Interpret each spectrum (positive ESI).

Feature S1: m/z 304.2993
strong (>30%): 91.0543 [C7H7+] 304.2995 [C21H38N+ precursor]
medium (5-30%): 58.0656 [C3H8N+] 90.9770 212.2375 [C14H30N+ (loss of C7H8)]
weak (<5%): 92.0578
-> Tentatively Benzododecinium, CCCCCCCCCCCC[N+](C)(C)Cc1ccccc1 or a related isomer (C21H38N, [M]+). Class: Benzene and substituted derivatives. RT 4.5 min.
Candidates for C21H38N [M]+, with the chance of each: Benzododecinium, CCCCCCCCCCCC[N+](C)(C)Cc1ccccc1 (0.70) | other (0.30)

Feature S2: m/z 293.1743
strong (>30%): 209.1174 [C12H17O3+ (loss of C5H8O)] 237.1122 [C13H17O4+ (loss of C4H8)] 293.1741 [C17H25O4+ precursor]
medium (5-30%): 57.0703 [C4H9+] 111.0442 [C6H7O2+] 149.0231 [C8H5O3+] 153.0546 [C8H9O3+] 181.0497 [C9H9O4+] 191.1059 [C12H15O2+] 219.1021 [C13H15O3+ (loss of C4H10O)] 251.1268 [C14H19O4+ (loss of C3H6)]
weak (<5%): 149.0961 [C10H13O+]
-> Likely formula C17H24O4 ([M+H]+, ion C17H25O4+). RT 4.5 min.

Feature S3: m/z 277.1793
strong (>30%): 235.1693 [C15H23O2+ (loss of C2H2O)] 277.1797 [C17H25O3+ precursor]
medium (5-30%): 57.0703 [C4H9+] 80.9481 165.0546 [C9H9O3+] 179.1073 [C11H15O2+ (loss of C6H10O)]
-> Tentatively (2,6-ditert-butyl-4-formylphenyl) acetate, CC(=O)Oc1c(C(C)(C)C)cc(C=O)cc1C(C)(C)C or a related isomer (C17H24O3, [M+H]+). RT 4.5 min.
Candidates for C17H24O3 [M+H]+, with the chance of each: (2,6-ditert-butyl-4-formylphenyl) acetate, CC(=O)Oc1c(C(C)(C)C)cc(C=O)cc1C(C)(C)C (0.26) | (2,4-ditert-butyl-6-formylphenyl) acetate, CC(=O)Oc1c(C=O)cc(C(C)(C)C)cc1C(C)(C)C (0.05) | (3,6-ditert-butyl-2-formylphenyl) acetate, CC(=O)Oc1c(C(C)(C)C)ccc(C(C)(C)C)c1C=O (0.03) | CC(=O)OC=C1C=C(C(C)(C)C)C(=O)C(C(C)(C)C)=C1 (0.03) | other (0.63)

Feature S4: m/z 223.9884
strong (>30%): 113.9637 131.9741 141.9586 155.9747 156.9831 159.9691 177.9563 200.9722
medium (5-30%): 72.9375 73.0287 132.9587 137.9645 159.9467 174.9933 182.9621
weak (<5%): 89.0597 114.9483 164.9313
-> Reads as inorganic or metal-containing ion. RT 4.5 min.

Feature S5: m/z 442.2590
strong (>30%): 119.0856 [C9H11+]
medium (5-30%): 58.0113 80.9481 153.9461 191.8137
-> Tentative composition C26H36NO5+. This ion alone may not settle the call. RT 4.6 min.

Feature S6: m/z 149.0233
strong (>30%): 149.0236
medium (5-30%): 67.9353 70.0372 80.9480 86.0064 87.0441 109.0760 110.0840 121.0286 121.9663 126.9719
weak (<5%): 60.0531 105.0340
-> Ion formula C8H5O3+; adduct and structure open. A better scan would help confirm this. RT 4.6 min.

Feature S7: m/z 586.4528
strong (>30%): 89.0597 [C4H9O2+] 133.0860 [C6H13O3+]
medium (5-30%): 57.0703 [C4H9+] 71.0858 [C5H11+] 85.1012 [C6H13+] 87.0442 [C4H7O2+] 177.1120 [C8H17O4+]
-> Tentatively CCCCCCCCCCCOCCOCCOCCOCCOCCOCCOCCOCCOCCO or a related isomer (C29H60O10, [M+NH4]+). Class: Organooxygen compounds. RT 4.6 min.
Candidates for C29H60O10 [M+NH4]+, with the chance of each: CCCCCCCCCCCOCCOCCOCCOCCOCCOCCOCCOCCOCCO (0.53) | other (0.47)

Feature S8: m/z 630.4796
strong (>30%): 57.0704 [C4H9+] 89.0598 [C4H9O2+] 133.0859 [C6H13O3+]
medium (5-30%): 71.0858 [C5H11+] 73.0649 [C4H9O+] 85.1013 [C6H13+] 177.1119 [C8H17O4+]
weak (<5%): 402.0720 592.2001
-> Tentatively CCCCCCCCCCCOCCOCCOCCOCCOCCOCCOCCOCCOCCOCCO or a related isomer (C31H64O11, [M+NH4]+). Class: Organooxygen compounds. RT 4.6 min.
Candidates for C31H64O11 [M+NH4]+, with the chance of each: CCCCCCCCCCCOCCOCCOCCOCCOCCOCCOCCOCCOCCOCCO (0.60) | other (0.40)

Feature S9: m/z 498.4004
strong (>30%): 89.0598 [C4H9O2+] 133.0860 [C6H13O3+]
medium (5-30%): 57.0703 [C4H9+] 71.0859 [C5H11+] 80.9482 85.1012 [C6H13+] 90.9766 177.1127 [C8H17O4+] 327.2012 [C14H31O8+]
-> Tentatively CCCCCCCCCCCOCCOCCOCCOCCOCCOCCOCCO or a related isomer (C25H52O8, [M+NH4]+). Class: Organooxygen compounds. RT 4.6 min.
Candidates for C25H52O8 [M+NH4]+, with the chance of each: CCCCCCCCCCCOCCOCCOCCOCCOCCOCCOCCO (0.70) | other (0.30)

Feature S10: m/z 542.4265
strong (>30%): 89.0597 [C4H9O2+] 133.0859 [C6H13O3+]
medium (5-30%): 57.0703 [C4H9+] 71.0858 [C5H11+] 73.0650 [C4H9O+] 85.1013 [C6H13+] 87.0440 [C4H7O2+] 177.1123 [C8H17O4+] 243.2318 [C15H31O2+] 371.2281 [C16H35O9+] 525.3979 [C27H57O9+ (loss of NH3)]
-> Tentatively CCCCCCCCCCCOCCOCCOCCOCCOCCOCCOCCOCCO or a related isomer (C27H56O9, [M+NH4]+). Class: Organooxygen compounds. RT 4.6 min.
Candidates for C27H56O9 [M+NH4]+, with the chance of each: CCCCCCCCCCCOCCOCCOCCOCCOCCOCCOCCOCCO (0.61) | other (0.39)

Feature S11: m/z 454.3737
strong (>30%): 89.0598 [C4H9O2+] 133.0860 [C6H13O3+]
medium (5-30%): 57.0704 [C4H9+] 71.0858 [C5H11+] 85.1014 [C6H13+] 177.1124 [C8H17O4+] 283.1747 [C12H27O7+] 437.3488 [C23H49O7+ (loss of NH3)]
weak (<5%): 73.0651 [C4H9O+] 99.1169 [C7H15+] 243.2319 [C15H31O2+]
-> Tentatively CCCCCCCCCCCOCCOCCOCCOCCOCCOCCO or a related isomer (C23H48O7, [M+NH4]+). Class: Organooxygen compounds. RT 4.7 min.
Candidates for C23H48O7 [M+NH4]+, with the chance of each: CCCCCCCCCCCOCCOCCOCCOCCOCCOCCO (0.67) | other (0.33)

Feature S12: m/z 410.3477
strong (>30%): 89.0598 133.0860 239.1490 [C10H23O6+]
medium (5-30%): 57.0704 [C4H9+] 71.0859 [C5H11+] 80.9481 85.1014 [C6H13+] 177.1124 393.3217 [C21H45O6+ (loss of NH3)]
weak (<5%): 151.0969 [C6H15O4+] 195.1230 [C8H19O5+]
-> Tentatively 2-[2-[2-[2-(2-undecoxyethoxy)ethoxy]ethoxy]ethoxy]ethanol, CCCCCCCCCCCOCCOCCOCCOCCOCCO or a related isomer (C21H44O6, [M+NH4]+). Class: Organooxygen compounds. RT 4.7 min.
Candidates for C21H44O6 [M+NH4]+, with the chance of each: 2-[2-[2-[2-(2-undecoxyethoxy)ethoxy]ethoxy]ethoxy]ethanol, CCCCCCCCCCCOCCOCCOCCOCCOCCO (0.58) | CC(C)CCCCCCCCOCCOCCOCCOCCOCCO (0.06) | CCCCCCCC(C)CCOCCOCCOCCOCCOCCO (0.05) | CCC(C)CCCCCCCOCCOCCOCCOCCOCCO (0.05) | other (0.26)

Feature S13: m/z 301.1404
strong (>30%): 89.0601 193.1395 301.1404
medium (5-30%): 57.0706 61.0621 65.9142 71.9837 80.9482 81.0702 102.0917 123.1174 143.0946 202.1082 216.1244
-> Tentative composition C16H22NaO4+. A better scan would help confirm this. RT 4.7 min.

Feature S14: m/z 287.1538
strong (>30%): 180.0809 [C13H10N+] 181.0886 [C13H11N+•]
medium (5-30%): 287.1541 [C20H19N2+ precursor]
weak (<5%): 182.0934
-> Likely formula C20H18N2 ([M+H]+, ion C20H19N2+). RT 4.7 min.

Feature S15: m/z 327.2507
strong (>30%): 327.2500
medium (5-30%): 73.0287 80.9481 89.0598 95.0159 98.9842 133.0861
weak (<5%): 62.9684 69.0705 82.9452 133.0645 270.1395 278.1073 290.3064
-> Ion formula C17H36NaO4+; adduct and structure open. This ion alone may not settle the call. RT 4.7 min.

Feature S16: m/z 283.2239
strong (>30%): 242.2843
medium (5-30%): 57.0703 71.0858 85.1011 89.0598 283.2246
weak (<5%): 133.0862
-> Tentative composition C15H32NaO3+. This ion alone may not settle the call. Much of the strong signal is not assigned to this ion. RT 4.7 min.

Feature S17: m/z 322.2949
strong (>30%): 89.0598 151.0966 [C6H15O4+]
medium (5-30%): 57.0704 [C4H9+] 71.0859 [C5H11+] 80.9480 85.1013 [C6H13+] 107.0703 [C4H11O3+] 133.0861 305.2685 [C17H37O4+ (loss of NH3)]
-> Likely 2-[2-(2-undecoxyethoxy)ethoxy]ethanol, CCCCCCCCCCCOCCOCCOCCO or a close isomer (C17H36O4, [M+NH4]+). Class: Organooxygen compounds. RT 4.7 min.
Candidates for C17H36O4 [M+NH4]+, with the chance of each: 2-[2-(2-undecoxyethoxy)ethoxy]ethanol, CCCCCCCCCCCOCCOCCOCCO (0.72) | other (0.28)

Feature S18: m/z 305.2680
strong (>30%): 89.0597 90.9768 91.0543 [C7H7+] 151.0969 [C6H15O4+] 212.2380
medium (5-30%): 57.0704 [C4H9+] 58.0657 71.0859 [C5H11+] 80.9481 85.1014 [C6H13+] 92.0578 133.0856 200.1341 213.2401
weak (<5%): 141.8651 165.8723
-> Tentatively 2-[2-(2-undecoxyethoxy)ethoxy]ethanol, CCCCCCCCCCCOCCOCCOCCO or a related isomer (C17H36O4, [M+H]+). Class: Organooxygen compounds. RT 4.7 min.
Candidates for C17H36O4 [M+H]+, with the chance of each: 2-[2-(2-undecoxyethoxy)ethoxy]ethanol, CCCCCCCCCCCOCCOCCOCCO (0.65) | other (0.35)

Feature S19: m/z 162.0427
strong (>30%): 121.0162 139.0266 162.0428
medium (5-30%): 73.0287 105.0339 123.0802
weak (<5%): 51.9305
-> Reads as calcium adduct ion (CaC2H10N4O2+). RT 4.7 min.

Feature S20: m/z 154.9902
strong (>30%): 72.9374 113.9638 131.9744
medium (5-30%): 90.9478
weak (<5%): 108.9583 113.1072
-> Reads as inorganic or metal-containing ion. RT 4.7 min.

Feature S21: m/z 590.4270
strong (>30%): 71.0858 [C5H11+] 89.0597 121.0648 [C8H9O+] 133.0862 291.2304
medium (5-30%): 57.0704 [C4H9+] 85.1014 [C6H13+] 87.0440 [C4H7O2+] 165.0912 [C10H13O2+] 167.1072 [C10H15O2+] 177.1124 205.1103 247.2060 [C17H27O+] 328.0041 335.2561 573.4028 [C31H57O9+ (loss of NH3)]
weak (<5%): 249.8736 424.8005
-> Tentatively CCCCCCCCCc1ccc(OCCOCCOCCOCCOCCOCCOCCOCCO)cc1 or a related isomer (C31H56O9, [M+NH4]+). Class: Phenol ethers. RT 4.8 min.
Candidates for C31H56O9 [M+NH4]+, with the chance of each: CCCCCCCCCc1ccc(OCCOCCOCCOCCOCCOCCOCCOCCO)cc1 (0.42) | CCCCCCC(C)(C)c1ccc(OCCOCCOCCOCCOCCOCCOCCOCCO)cc1 (0.07) | CCC(C)CCC(CC)c1ccc(OCCOCCOCCOCCOCCOCCOCCOCCO)cc1 (0.03) | other (0.48)

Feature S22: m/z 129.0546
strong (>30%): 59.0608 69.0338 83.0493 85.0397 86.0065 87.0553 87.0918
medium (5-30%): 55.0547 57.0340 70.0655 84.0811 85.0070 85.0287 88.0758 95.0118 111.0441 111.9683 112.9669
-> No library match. No formula scored well. Neutral losses: H2O to 111.0441, CH2O2 to 83.0493, C2H4O2 to 69.0338, C2H2O3 to 55.0547. By mass alone: 87.0553 C3H7N2O+, 85.0397 C3H5N2O+, 85.0287 C4H5O2+, 83.0493 C5H7O+, 69.0338 C4H5O+, 59.0608 C2H7N2+, 57.0340 C3H5O+, 55.0547 C4H7+. RT 4.8 min.

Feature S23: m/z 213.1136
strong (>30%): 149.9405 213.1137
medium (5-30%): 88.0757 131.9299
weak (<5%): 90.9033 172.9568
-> Reads as inorganic or metal-containing ion. RT 4.8 min.

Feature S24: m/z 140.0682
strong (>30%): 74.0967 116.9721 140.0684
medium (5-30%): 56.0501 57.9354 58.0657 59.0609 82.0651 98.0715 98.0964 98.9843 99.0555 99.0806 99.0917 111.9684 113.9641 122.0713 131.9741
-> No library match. No formula scored well. By mass alone: 99.0555 C4H7N2O+, 58.0657 C3H8N+, 56.0501 C3H6N+. RT 4.8 min.

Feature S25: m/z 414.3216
strong (>30%): 71.0858 [C5H11+] 89.0598 121.0649 [C8H9O+] 133.0856 165.0909 [C10H13O2+] 271.1542 [C14H23O5+]
medium (5-30%): 57.0704 [C4H9+] 80.9480 85.1015 [C6H13+] 119.0855 [C9H11+] 133.0766 177.1126 209.1176 [C12H17O3+] 272.1582
weak (<5%): 57.0830 93.0699 [C7H9+] 232.2148
-> Tentatively nonoxynol 4, CCCCCCCCCc1ccc(OCCOCCOCCOCCO)cc1 or a related isomer (C23H40O5, [M+NH4]+). RT 4.8 min.
Candidates for C23H40O5 [M+NH4]+, with the chance of each: CCCCCCC(C)(C)c1ccc(OCCOCCOCCOCCO)cc1 (0.30) | nonoxynol 4, CCCCCCCCCc1ccc(OCCOCCOCCOCCO)cc1 (0.19) | other (0.51)

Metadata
Acquired on: Q Exactive
Sample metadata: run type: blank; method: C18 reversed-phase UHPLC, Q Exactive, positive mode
Study: EMP 500 Metabolomics
Accession: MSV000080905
